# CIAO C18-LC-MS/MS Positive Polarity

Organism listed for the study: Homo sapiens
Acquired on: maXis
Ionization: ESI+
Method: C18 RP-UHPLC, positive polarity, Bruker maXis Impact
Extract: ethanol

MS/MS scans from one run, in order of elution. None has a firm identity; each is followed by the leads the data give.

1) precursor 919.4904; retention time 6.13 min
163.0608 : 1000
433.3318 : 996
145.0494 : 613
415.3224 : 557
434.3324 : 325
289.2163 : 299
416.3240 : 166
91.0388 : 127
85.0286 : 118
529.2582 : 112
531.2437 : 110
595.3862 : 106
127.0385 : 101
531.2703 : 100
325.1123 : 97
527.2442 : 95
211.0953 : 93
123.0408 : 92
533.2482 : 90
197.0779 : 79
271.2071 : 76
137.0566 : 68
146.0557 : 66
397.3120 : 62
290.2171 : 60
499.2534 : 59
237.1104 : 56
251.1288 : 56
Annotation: Tentatively CC1CCC2(OC1)OC1CC3C4CCC5CC(OC6OC(CO)C(OC7OC(CO)C(O)C(O)C7O)C(O)C6OC6OC(CO)C(O)C(O)C6O)C(O)CC5(C)C4CCC3(C)C1C2C or a related isomer (C45H74O19, [M+H]+). Class: Steroids and steroid derivatives. (p = 0.52).
Peak assignments: 85.0286 C4H5O2+ | 91.0388 C3H7O3+ | 127.0385 C6H7O3+ | 145.0494 C6H9O4+ | 163.0608 C6H11O5+ | 251.1288 C14H19O4+ | 271.2071 C19H27O+ | 289.2163 C19H29O2+ | 325.1123 C12H21O10+ | 397.3120 C27H41O2+ | 415.3224 C27H43O3+ | 433.3318 C27H45O4+ | 499.2534 C25H39O10+ | 531.2437 C25H39O12+ | 533.2482 C21H41O15+ | 595.3862 C33H55O9+
Possible structures for C45H74O19 [M+H]+ (probability): 0.04 CC1=C(CCC(C)COC2OC(CO)C(O)C(O)C2O)OC2CC3C4CCC5CC(OC6OC(CO)C(O)C(O)C6OC6OC(CO)C(O)C(O)C6O)C(O)CC5(C)C4CCC3(C)C12 | 0.04 CC1CCC2(OC1)OC1CC3C4CCC5CC(OC6OC(CO)C(O)C(OC7OC(CO)C(O)C(O)C7OC7OC(CO)C(O)C(O)C7O)C6O)C(O)CC5(C)C4CCC3(C)C1C2C | 0.03 CC1CCC2(OC1)OC1CC3C4CCC5CC(OC6OC(CO)C(OC7OC(CO)C(O)C(O)C7O)C(O)C6OC6OC(CO)C(O)C(O)C6O)C(O)CC5(C)C4CCC3(C)C1C2C | 0.89 none of these

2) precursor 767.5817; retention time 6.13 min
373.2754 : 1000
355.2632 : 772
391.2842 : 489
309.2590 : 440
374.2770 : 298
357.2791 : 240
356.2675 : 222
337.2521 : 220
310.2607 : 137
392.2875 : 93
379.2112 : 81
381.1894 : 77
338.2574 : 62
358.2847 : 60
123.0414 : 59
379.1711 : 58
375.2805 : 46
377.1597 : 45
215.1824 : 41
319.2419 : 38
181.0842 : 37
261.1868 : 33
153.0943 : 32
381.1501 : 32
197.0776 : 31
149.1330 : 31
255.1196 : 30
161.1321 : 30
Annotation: Tentatively CC(CCC(=O)OC1CCC2(C)C(C1)CC(O)C1C2CCC2(C)C(C(C)CCC(=O)O)CCC12)C1CCC2C3C(O)CC4CC(O)CCC4(C)C3CCC12C or a related isomer (C48H78O7, [M+H]+). Class: Steroids and steroid derivatives. (p = 0.52).
Peak assignments: 309.2590 C23H33+ | 337.2521 C24H33O+ | 355.2632 C24H35O2+ | 357.2791 C24H37O2+ | 373.2754 C24H37O3+ | 377.1597 C20H25O7+ | 379.2112 C21H31O6+ | 391.2842 C24H39O4+
Possible structures for C48H78O7 [M+H]+ (probability): 0.10 CC(CCC(=O)OC1CCC2(C)C(CCC3C2CC(O)C2(C)C(C(C)CCC(=O)O)CCC32)C1)C1CCC2C3CCC4CC(O)CCC4(C)C3CC(O)C12C | 0.10 CC(CCC(=O)OC1CCC2(C)C(C1)CC(O)C1C2CCC2(C)C(C(C)CCC(=O)O)CCC12)C1CCC2C3C(O)CC4CC(O)CCC4(C)C3CCC12C | 0.04 CC(CCC(=O)O)C1CCC2C3C(O)CC4CC(OC(=O)CCC(C)C5CCC6C7CCC8CC(O)CCC8(C)C7CC(O)C56C)CCC4(C)C3CCC12C | 0.03 CC(CCC(=O)OC1CCC2(C)C(CCC3C2CC(O)C2(C)C(C(C)CCC(=O)O)CCC32)C1)C1CCC2C3C(O)CC4CC(O)CCC4(C)C3CCC12C | 0.73 none of these

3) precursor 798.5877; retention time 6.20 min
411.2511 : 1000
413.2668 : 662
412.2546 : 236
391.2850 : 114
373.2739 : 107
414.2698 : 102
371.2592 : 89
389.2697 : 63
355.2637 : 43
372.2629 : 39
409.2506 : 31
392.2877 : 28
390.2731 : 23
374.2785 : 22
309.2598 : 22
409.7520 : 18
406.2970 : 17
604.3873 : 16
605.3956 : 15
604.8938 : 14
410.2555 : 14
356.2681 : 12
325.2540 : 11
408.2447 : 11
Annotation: Tentative composition C48H80NO8+. Another ion of the same compound would help confirm this.

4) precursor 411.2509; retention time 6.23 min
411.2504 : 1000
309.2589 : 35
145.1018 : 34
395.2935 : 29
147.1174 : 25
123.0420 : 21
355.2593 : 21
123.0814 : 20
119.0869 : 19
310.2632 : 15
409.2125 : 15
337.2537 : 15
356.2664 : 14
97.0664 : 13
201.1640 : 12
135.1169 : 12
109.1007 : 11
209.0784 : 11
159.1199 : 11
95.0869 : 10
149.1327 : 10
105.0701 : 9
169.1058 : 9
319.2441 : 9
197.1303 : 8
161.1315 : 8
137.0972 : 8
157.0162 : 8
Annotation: Tentative composition C24H36NaO4+. (p = 0.80).
Peak assignments: 105.0701 C8H9+ | 109.1007 C8H13+ | 119.0869 C9H11+ | 135.1169 C10H15+ | 137.0972 C9H13O+ | 145.1018 C11H13+ | 147.1174 C11H15+ | 149.1327 C11H17+ | 201.1640 C15H21+ | 309.2589 C23H33+ | 319.2441 C24H31+ (loss of H5NaO4) | 337.2537 C24H33O+ (loss of H3NaO3) | 411.2504 C24H36NaO4+ precursor

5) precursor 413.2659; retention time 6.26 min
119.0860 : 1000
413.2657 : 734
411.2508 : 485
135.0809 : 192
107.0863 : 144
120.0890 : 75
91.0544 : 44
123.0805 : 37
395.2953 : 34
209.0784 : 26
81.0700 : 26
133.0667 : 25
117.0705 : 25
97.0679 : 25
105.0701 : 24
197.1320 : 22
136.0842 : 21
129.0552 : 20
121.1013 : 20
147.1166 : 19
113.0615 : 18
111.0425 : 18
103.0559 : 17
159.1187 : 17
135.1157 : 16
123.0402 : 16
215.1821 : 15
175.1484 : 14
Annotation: C24H38NaO4+; most likely C24H38O4 as [M+Na]+. No structure assigned. This scan alone may not settle the call. (p = 0.71).
Peak assignments: 91.0544 C7H7+ | 107.0863 C8H11+ | 119.0860 C9H11+ | 135.0809 C9H11O+ | 413.2657 C24H38NaO4+ precursor
Possible structures for C24H38O4 [M+Na]+ (probability): 0.15 CC(CCC(=O)O)C1CCC2C3CC(=O)C4CC(O)CCC4(C)C3CCC12C | 0.09 7alpha-hydroxy-3-oxo-5beta-cholan-24-oate, CC(CCC(=O)O)C1CCC2C3C(O)CC4CC(=O)CCC4(C)C3CCC12C | 0.09 12alpha-hydroxy-3-oxo-5beta-cholan-24-oate, CC(CCC(=O)O)C1CCC2C3CCC4CC(=O)CCC4(C)C3CC(O)C12C | 0.67 none of these

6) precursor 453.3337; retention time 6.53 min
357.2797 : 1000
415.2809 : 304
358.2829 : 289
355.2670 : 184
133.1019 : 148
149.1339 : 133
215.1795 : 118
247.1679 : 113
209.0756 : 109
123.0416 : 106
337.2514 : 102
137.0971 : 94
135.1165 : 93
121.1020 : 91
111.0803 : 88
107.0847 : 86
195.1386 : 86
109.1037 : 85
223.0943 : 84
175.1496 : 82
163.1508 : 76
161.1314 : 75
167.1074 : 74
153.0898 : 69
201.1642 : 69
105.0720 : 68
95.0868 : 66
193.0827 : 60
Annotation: Fragments with one fitting formula: 137.0971 C9H13O+, 135.1165 C10H15+, 133.1019 C10H13+, 121.1020 C9H13+.

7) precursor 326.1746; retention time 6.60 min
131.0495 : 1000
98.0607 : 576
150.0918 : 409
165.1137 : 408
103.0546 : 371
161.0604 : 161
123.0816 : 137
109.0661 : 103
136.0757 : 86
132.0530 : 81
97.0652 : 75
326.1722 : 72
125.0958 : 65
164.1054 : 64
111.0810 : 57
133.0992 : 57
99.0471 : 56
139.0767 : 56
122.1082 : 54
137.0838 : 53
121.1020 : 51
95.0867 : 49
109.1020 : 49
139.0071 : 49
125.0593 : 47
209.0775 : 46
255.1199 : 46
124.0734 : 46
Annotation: C20H24NO3+; most likely C20H23NO3 as [M+H]+. No structure assigned. This scan alone may not settle the call. (p = 0.75).
Peak assignments: 95.0867 C7H11+ | 97.0652 C6H9O+ | 98.0607 C5H8NO+ | 103.0546 C8H7+ | 109.0661 C7H9O+ | 109.1020 C8H13+ | 111.0810 C7H11O+ | 121.1020 C9H13+ | 125.0593 C7H9O2+ | 125.0958 C8H13O+ | 131.0495 C9H7O+ | 136.0757 C8H10NO+ | 139.0767 C8H11O2+ | 150.0918 C9H12NO+ | 161.0604 C10H9O2+ | 326.1722 C20H24NO3+ precursor
Possible structures for C20H23NO3 [M+H]+ (probability): 0.33 CCOC(CNC(=O)C=Cc1ccccc1)c1ccc(OC)cc1 | 0.67 none of these

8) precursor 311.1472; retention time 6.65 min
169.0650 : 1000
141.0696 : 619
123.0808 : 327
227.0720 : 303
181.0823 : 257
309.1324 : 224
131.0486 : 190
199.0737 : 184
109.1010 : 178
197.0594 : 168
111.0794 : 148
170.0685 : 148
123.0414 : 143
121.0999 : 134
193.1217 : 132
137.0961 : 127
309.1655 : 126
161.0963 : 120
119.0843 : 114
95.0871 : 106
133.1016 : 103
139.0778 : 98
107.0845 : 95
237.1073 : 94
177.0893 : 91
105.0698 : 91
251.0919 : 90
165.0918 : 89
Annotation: Tentative composition C14H24NaO6+. This spectrum alone may not be enough to confirm it. (p = 0.62).
Peak assignments: 105.0698 C8H9+ | 109.1010 C8H13+ | 131.0486 C9H7O+ | 133.1016 C10H13+ | 137.0961 C9H13O+ | 141.0696 C11H9+ | 161.0963 C11H13O+ | 165.0918 C10H13O2+ | 169.0650 C12H9O+ | 177.0893 C9H14NaO2+

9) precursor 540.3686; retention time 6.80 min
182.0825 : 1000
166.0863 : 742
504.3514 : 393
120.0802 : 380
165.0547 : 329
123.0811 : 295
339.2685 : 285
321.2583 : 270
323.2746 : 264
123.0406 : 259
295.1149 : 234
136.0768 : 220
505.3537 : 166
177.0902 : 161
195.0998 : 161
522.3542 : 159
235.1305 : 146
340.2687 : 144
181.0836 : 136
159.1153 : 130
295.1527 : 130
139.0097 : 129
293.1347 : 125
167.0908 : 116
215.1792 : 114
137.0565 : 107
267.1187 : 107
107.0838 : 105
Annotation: C33H50NO5+; most likely C33H49NO5 as [M+H]+. No structure assigned. (p = 0.73).
Peak assignments: 120.0802 C8H10N+ | 136.0768 C8H10NO+ | 165.0547 C9H9O3+ | 166.0863 C9H12NO2+ | 182.0825 C9H12NO3+ | 215.1792 C16H23+ | 267.1187 C21H15+ | 293.1347 C23H17+ | 321.2583 C24H33+ | 323.2746 C24H35+ | 339.2685 C24H35O+
Possible structures for C33H49NO5 [M+H]+ (probability): 0.30 Phenylalanine conjugated chenodeoxycholic acid, CC(CCC(=O)NC(Cc1ccccc1)C(=O)O)C1CCC2C3C(O)CC4CC(O)CCC4(C)C3CCC12C | 0.24 tyrosinolithocholic acid, CC(CCC(=O)NC(Cc1ccc(O)cc1)C(=O)O)C1CCC2C3CCC4CC(O)CCC4(C)C3CCC12C | 0.06 Phe-DCA, CC(CCC(=O)NC(Cc1ccccc1)C(=O)O)C1CCC2C3CCC4CC(O)CCC4(C)C3CC(O)C12C | 0.40 none of these

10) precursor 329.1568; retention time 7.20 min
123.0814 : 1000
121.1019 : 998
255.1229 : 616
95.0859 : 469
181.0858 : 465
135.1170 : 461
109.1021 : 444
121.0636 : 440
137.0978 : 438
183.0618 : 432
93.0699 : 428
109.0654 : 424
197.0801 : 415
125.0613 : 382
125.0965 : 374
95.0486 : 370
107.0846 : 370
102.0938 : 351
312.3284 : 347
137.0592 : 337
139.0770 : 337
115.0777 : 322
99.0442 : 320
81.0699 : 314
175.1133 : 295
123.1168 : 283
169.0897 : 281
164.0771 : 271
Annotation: Fragments with one fitting formula: 135.1170 C10H15+, 125.0965 C8H13O+, 123.1168 C9H15+, 121.1019 C9H13+, 109.1021 C8H13+, 109.0654 C7H9O+, 95.0859 C7H11+, 93.0699 C7H9+, 81.0699 C6H9+.

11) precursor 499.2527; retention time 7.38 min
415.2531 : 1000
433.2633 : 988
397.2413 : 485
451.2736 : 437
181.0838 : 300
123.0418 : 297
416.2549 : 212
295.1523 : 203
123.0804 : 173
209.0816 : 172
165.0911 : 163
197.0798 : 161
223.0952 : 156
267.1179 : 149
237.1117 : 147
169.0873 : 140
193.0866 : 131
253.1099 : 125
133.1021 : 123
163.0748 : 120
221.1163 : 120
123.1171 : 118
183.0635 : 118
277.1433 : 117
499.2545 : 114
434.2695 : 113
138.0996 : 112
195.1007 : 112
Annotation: Fragments with one fitting formula: 133.1021 C10H13+, 123.1171 C9H15+.

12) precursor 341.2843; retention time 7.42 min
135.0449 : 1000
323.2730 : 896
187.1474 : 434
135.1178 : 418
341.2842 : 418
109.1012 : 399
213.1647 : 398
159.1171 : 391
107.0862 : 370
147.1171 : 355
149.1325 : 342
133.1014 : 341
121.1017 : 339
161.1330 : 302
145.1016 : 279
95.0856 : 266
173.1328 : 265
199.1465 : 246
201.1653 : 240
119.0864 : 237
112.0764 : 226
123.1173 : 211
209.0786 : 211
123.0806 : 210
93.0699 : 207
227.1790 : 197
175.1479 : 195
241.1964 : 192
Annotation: Ion formula C24H37O+; adduct and structure open. (p = 0.92).
Peak assignments: 93.0699 C7H9+ | 95.0856 C7H11+ | 107.0862 C8H11+ | 109.1012 C8H13+ | 119.0864 C9H11+ | 121.1017 C9H13+ | 123.1173 C9H15+ | 133.1014 C10H13+ | 135.1178 C10H15+ | 145.1016 C11H13+ | 147.1171 C11H15+ | 149.1325 C11H17+ | 159.1171 C12H15+ | 161.1330 C12H17+ | 173.1328 C13H17+ | 175.1479 C13H19+ | 201.1653 C15H21+ | 213.1647 C16H21+ | 227.1790 C17H23+ | 241.1964 C18H25+ | 323.2730 C24H35+ (loss of H2O) | 341.2842 C24H37O+ precursor
Possible structures for C24H40O3 [M+H-2H2O]+ (probability): 0.05 CC(CCCO)C1CCC2C3CCC4CC(O)CCC4(C)C3CC(=O)C12C | 0.05 CC(CCC=O)C1CCC2C3C(O)CC4CCCCC4(C)C3CC(O)C12C | 0.90 none of these

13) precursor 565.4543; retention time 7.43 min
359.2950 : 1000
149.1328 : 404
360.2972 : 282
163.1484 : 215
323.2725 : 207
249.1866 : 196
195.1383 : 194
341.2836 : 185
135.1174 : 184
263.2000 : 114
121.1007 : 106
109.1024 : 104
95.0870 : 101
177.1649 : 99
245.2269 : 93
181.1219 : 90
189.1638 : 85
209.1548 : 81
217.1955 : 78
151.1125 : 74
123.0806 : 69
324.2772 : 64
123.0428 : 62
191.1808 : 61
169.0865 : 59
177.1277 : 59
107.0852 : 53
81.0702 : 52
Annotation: Fragments with one fitting formula: 163.1484 C12H19+, 151.1125 C10H15O+, 149.1328 C11H17+, 135.1174 C10H15+, 107.0852 C8H11+, 81.0702 C6H9+.

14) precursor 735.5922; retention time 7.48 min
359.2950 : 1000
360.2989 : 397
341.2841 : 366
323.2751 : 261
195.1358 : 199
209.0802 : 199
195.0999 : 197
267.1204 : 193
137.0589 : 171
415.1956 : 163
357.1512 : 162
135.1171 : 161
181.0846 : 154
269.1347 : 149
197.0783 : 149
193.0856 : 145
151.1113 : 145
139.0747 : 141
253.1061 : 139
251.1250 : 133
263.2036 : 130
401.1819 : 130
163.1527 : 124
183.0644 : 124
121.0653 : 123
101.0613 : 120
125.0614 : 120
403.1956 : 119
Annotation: Tentative composition C48H79O5+. This scan alone may not settle the call.

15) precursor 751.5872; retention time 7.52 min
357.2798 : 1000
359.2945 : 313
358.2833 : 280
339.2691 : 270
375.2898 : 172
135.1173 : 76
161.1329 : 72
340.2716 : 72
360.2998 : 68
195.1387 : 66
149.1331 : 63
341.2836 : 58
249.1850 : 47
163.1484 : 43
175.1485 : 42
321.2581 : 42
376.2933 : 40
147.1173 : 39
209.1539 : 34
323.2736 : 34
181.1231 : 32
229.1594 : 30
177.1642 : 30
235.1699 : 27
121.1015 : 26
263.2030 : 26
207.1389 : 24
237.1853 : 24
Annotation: Tentatively CC(CCC(=O)O)C1CCC2C3CCC4CC(OC(=O)CCC(C)C5CCC6C7CCC8CC(O)CCC8(C)C7CC(O)C56C)CCC4(C)C3CCC12C or a related isomer (C48H78O6, [M+H]+). Class: Steroids and steroid derivatives. (p = 0.51).
Peak assignments: 135.1173 C10H15+ | 149.1331 C11H17+ | 161.1329 C12H17+ | 163.1484 C12H19+ | 175.1485 C13H19+ | 195.1387 C12H19O2+ | 249.1850 C16H25O2+ | 321.2581 C24H33+ | 339.2691 C24H35O+ | 341.2836 C24H37O+ | 357.2798 C24H37O2+ | 359.2945 C24H39O2+ | 375.2898 C24H39O3+
Possible structures for C48H78O6 [M+H]+ (probability): 0.12 CC(CCC(=O)O)C1CCC2C3CCC4CC(OC(=O)CCC(C)C5CCC6C7CC(O)C8CC(O)CCC8(C)C7CCC56C)CCC4(C)C3CCC12C | 0.09 CC(CCC(=O)OC1CCC2(C)C(CCC3C2CC(O)C2(C)C(C(C)CCC(=O)O)CCC32)C1)C1CCC2C3CCC4CC(O)CCC4(C)C3CCC12C | 0.08 CC(CCC(=O)O)C1CCC2C3CCC4CC(OC(=O)CCC(C)C5CCC6C7CCC8CC(O)CCC8(C)C7CC(O)C56C)CCC4(C)C3CCC12C | 0.06 CC(CCC(=O)OC1CCC2(C)C(C1)CC(O)C1C2CCC2(C)C(C(C)CCC(=O)O)CCC12)C1CCC2C3CCC4CC(O)CCC4(C)C3CCC12C (in silico) | 0.05 CC(CCC(=O)O)C1CCC2C3CCC4CC(OC(=O)CCC(C)C5CCC6C7C(O)CC8CC(O)CCC8(C)C7CCC56C)CCC4(C)C3CCC12C | 0.60 none of these
